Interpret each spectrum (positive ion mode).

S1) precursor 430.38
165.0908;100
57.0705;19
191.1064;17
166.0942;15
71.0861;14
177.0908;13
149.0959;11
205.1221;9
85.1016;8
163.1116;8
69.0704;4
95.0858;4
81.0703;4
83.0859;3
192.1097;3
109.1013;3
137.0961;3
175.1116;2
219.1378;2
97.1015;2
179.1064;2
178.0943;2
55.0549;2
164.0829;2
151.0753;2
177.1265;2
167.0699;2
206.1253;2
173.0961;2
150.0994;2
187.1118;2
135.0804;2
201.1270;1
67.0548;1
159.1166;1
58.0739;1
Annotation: Fragments with one fitting formula: 163.1116 C11H15O+, 149.0959 C10H13O+, 85.1016 C6H13+, 71.0861 C5H11+. No formula scored well. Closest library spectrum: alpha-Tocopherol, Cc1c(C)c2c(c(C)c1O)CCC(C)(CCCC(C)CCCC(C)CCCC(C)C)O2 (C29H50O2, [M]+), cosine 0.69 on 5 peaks; too weak to name it. Retention 539 s.

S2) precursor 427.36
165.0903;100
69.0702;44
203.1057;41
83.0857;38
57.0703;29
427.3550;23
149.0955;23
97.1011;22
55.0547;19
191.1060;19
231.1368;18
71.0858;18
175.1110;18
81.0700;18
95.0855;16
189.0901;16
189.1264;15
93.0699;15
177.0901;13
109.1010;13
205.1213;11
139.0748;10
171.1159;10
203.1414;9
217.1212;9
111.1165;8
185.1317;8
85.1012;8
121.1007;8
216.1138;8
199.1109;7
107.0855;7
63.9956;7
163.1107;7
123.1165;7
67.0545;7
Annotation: Fragments with one fitting formula: 123.1165 C9H15+, 111.1165 C8H15+, 109.1010 C8H13+, 107.0855 C8H11+, 97.1011 C7H13+, 95.0855 C7H11+, 93.0699 C7H9+, 85.1012 C6H13+, 83.0857 C6H11+, 81.0700 C6H9+, 71.0858 C5H11+, 69.0702 C5H9+, 67.0545 C5H7+, 57.0703 C4H9+, 55.0547 C4H7+. No formula scored well. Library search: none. Retention 540 s.

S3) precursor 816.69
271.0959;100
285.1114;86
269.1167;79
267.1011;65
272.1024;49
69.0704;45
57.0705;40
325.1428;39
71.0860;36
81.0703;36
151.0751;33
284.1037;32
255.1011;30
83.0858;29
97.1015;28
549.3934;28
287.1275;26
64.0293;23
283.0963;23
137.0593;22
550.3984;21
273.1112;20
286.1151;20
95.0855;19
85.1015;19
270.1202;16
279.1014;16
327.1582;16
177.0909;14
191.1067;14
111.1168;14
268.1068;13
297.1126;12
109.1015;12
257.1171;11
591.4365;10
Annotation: Fragments with one fitting formula: 111.1168 C8H15+, 109.1015 C8H13+, 97.1015 C7H13+, 95.0855 C7H11+, 85.1015 C6H13+, 83.0858 C6H11+, 81.0703 C6H9+, 71.0860 C5H11+, 69.0704 C5H9+. No formula scored well. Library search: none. Retention 540 s.

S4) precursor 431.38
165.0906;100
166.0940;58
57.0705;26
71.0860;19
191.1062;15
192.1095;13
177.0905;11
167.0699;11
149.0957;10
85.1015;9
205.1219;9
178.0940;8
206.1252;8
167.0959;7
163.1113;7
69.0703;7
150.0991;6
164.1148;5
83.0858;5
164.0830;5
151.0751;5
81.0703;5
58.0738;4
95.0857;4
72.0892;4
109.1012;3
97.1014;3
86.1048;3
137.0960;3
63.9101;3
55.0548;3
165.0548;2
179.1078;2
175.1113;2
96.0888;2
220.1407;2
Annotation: Fragments with one fitting formula: 85.1015 C6H13+, 83.0858 C6H11+, 71.0860 C5H11+, 69.0703 C5H9+, 57.0705 C4H9+. No formula scored well. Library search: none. Retention 540 s.

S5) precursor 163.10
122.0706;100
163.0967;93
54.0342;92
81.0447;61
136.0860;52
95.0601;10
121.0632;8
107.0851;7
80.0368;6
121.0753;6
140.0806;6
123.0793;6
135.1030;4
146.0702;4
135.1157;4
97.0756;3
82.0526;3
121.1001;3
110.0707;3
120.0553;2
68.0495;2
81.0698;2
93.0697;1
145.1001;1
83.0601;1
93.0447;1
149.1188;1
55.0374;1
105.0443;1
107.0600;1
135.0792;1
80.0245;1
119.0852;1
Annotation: Fragments with one fitting formula: 54.0342 C3H4N+. No formula scored well. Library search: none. Retention 540 s.

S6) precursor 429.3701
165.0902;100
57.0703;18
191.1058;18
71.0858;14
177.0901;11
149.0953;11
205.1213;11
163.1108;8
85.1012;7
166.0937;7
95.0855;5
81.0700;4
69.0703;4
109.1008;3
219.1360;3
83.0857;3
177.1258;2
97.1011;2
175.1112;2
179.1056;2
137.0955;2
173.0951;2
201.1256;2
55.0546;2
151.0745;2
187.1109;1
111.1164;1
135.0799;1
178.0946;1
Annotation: Fragments with one fitting formula: 85.1012 C6H13+, 71.0858 C5H11+, 57.0703 C4H9+. No formula scored well. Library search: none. Retention 541 s.

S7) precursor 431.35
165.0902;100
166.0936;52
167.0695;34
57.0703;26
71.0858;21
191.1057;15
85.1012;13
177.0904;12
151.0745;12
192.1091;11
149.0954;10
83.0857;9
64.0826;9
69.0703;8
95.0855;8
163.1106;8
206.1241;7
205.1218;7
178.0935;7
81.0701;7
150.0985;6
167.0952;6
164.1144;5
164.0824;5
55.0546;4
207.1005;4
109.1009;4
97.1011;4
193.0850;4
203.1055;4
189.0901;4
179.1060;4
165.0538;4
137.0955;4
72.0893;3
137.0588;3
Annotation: Fragments with one fitting formula: 95.0855 C7H11+, 85.1012 C6H13+, 83.0857 C6H11+, 81.0701 C6H9+, 71.0858 C5H11+, 69.0703 C5H9+, 57.0703 C4H9+. No formula scored well. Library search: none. Retention 541 s.

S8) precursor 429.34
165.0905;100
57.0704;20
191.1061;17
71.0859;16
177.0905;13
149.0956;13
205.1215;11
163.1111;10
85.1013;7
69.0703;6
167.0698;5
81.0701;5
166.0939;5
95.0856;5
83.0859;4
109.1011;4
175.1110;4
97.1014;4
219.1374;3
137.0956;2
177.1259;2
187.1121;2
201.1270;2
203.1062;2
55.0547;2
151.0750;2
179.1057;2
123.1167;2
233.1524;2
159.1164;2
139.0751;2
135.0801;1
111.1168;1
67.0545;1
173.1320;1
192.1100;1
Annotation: Fragments with one fitting formula: 85.1013 C6H13+, 81.0701 C6H9+, 71.0859 C5H11+, 69.0703 C5H9+, 57.0704 C4H9+. No formula scored well. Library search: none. Retention 542 s.

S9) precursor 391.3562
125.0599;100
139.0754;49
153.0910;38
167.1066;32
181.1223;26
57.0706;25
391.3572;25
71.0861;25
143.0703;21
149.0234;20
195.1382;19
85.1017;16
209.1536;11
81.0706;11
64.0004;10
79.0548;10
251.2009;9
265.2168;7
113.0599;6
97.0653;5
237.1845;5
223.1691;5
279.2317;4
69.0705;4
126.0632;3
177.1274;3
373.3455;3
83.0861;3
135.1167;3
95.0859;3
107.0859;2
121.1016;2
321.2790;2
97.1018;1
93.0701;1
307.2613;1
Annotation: Fragments with one fitting formula: 143.0703 C7H11O3+, 125.0599 C7H9O2+, 113.0599 C6H9O2+, 97.0653 C6H9O+, 85.1017 C6H13+, 79.0548 C6H7+, 71.0861 C5H11+. No formula scored well. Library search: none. Retention 542 s.

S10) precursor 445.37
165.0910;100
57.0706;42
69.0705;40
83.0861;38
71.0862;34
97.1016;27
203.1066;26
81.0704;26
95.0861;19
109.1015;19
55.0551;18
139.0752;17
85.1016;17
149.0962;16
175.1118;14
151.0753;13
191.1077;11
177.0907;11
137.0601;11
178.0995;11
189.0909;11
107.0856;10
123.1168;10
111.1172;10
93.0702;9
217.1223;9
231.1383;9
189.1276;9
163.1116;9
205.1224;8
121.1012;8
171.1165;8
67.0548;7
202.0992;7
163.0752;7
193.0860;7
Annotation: Fragments with one fitting formula: 171.1165 C13H15+, 163.1116 C11H15O+, 149.0962 C10H13O+, 137.0601 C8H9O2+, 123.1168 C9H15+, 111.1172 C8H15+, 109.1015 C8H13+, 107.0856 C8H11+, 97.1016 C7H13+, 95.0861 C7H11+, 93.0702 C7H9+, 85.1016 C6H13+, 83.0861 C6H11+, 81.0704 C6H9+, 71.0862 C5H11+, 69.0705 C5H9+, 67.0548 C5H7+. No formula scored well. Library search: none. Retention 542 s.

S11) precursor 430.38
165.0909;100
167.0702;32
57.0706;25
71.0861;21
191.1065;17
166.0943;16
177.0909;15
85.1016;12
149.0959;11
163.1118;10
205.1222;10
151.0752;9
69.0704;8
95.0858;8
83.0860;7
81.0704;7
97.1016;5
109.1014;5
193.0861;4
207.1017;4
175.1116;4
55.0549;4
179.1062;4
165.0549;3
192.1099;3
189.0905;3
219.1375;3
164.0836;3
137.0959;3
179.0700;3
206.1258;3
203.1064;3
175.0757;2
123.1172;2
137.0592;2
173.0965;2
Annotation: Fragments with one fitting formula: 163.1118 C11H15O+, 149.0959 C10H13O+, 97.1016 C7H13+, 95.0858 C7H11+, 85.1016 C6H13+, 83.0860 C6H11+, 81.0704 C6H9+, 71.0861 C5H11+, 69.0704 C5H9+. No formula scored well. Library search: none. Retention 543 s.

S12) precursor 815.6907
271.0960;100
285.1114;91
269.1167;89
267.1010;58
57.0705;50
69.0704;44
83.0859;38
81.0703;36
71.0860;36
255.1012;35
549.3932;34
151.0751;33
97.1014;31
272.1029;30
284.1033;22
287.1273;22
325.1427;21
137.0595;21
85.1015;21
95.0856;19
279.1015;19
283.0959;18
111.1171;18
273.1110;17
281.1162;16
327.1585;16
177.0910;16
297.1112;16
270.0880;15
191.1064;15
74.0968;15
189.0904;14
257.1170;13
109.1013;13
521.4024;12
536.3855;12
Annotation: Fragments with one fitting formula: 111.1171 C8H15+, 109.1013 C8H13+, 97.1014 C7H13+, 95.0856 C7H11+, 85.1015 C6H13+, 83.0859 C6H11+, 81.0703 C6H9+, 74.0968 C4H12N+, 71.0860 C5H11+, 69.0704 C5H9+, 57.0705 C4H9+. No formula scored well. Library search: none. Retention 543 s.

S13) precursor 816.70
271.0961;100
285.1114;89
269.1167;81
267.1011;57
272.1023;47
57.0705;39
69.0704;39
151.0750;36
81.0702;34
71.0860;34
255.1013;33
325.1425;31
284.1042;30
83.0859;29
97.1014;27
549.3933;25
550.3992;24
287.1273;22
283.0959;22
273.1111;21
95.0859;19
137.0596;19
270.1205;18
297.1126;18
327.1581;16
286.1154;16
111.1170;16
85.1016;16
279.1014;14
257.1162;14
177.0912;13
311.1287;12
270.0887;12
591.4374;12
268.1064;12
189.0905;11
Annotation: Fragments with one fitting formula: 111.1170 C8H15+, 97.1014 C7H13+, 95.0859 C7H11+, 85.1016 C6H13+, 83.0859 C6H11+, 81.0702 C6H9+, 71.0860 C5H11+, 69.0704 C5H9+. No formula scored well. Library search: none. Retention 543 s.

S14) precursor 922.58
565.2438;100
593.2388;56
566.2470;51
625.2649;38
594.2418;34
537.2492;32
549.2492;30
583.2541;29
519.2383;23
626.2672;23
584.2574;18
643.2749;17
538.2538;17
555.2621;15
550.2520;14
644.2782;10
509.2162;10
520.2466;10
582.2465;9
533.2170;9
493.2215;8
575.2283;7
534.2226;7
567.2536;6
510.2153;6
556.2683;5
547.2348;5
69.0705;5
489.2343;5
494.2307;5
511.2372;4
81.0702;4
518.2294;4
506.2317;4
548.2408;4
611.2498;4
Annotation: Best ion formula, uncertain: C55H77N4O8+. What was isolated is the M+1 isotope of that ion. Retention 543 s.

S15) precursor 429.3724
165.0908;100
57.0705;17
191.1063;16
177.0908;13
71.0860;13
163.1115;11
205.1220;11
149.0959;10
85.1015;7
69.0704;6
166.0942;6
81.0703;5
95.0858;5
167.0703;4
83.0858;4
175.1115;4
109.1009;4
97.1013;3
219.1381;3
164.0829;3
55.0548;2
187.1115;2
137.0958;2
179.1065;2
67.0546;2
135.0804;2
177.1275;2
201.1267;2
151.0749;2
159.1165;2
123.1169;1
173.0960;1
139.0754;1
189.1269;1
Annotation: Fragments with one fitting formula: 163.1115 C11H15O+, 149.0959 C10H13O+, 95.0858 C7H11+, 85.1015 C6H13+, 81.0703 C6H9+, 71.0860 C5H11+, 69.0704 C5H9+. No formula scored well. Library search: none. Retention 544 s.

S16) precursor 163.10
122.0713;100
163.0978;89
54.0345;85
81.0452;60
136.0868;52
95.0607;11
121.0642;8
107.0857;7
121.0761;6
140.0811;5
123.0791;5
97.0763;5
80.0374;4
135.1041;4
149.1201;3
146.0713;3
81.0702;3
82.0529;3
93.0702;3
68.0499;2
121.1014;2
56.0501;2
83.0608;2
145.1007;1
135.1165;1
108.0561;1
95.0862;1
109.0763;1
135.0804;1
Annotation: Fragments with one fitting formula: 107.0857 C8H11+, 95.0607 C5H7N2+, 81.0452 C4H5N2+. No formula scored well. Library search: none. Retention 544 s.

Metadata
Organism or sample type: Euphorbiaceae
Mass spectrometer: Q-Exactive Plus
Preparation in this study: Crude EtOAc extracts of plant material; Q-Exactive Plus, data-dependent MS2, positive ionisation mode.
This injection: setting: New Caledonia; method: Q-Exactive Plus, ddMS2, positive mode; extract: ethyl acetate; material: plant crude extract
Study: New Caledonian Euphorbiaceae part1
Accession: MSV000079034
